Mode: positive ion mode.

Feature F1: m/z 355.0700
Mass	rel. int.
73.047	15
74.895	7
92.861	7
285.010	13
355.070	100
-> Reads as siloxane background ion. A better scan would help confirm this. Retention time: 28.4 min. CE 21.

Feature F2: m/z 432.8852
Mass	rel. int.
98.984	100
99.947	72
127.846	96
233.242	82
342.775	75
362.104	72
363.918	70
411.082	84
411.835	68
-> Reads as inorganic or metal-containing ion. Retention time: 28.4 min. CE 21.

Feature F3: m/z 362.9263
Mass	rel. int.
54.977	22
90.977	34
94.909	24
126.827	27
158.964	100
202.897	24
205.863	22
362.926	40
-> Reads as inorganic or metal-containing ion. Retention time: 28.4 min. CE 21.

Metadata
Organism or sample type: Homo sapiens; human cytomegalovirus
Mass spectrometer: Thermo Orbitrap Exploris 240
Study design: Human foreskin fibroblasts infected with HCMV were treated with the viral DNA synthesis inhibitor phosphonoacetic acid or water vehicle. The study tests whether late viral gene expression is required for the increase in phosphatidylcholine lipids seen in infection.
Sample metadata: method: positive mode, reversed phase C18; strain: primary human foreskin fibroblasts (HFF); time: 72 hours post infection; treatment: HCMV infection with vehicle (water); material: cultured primary fibroblast cells
Data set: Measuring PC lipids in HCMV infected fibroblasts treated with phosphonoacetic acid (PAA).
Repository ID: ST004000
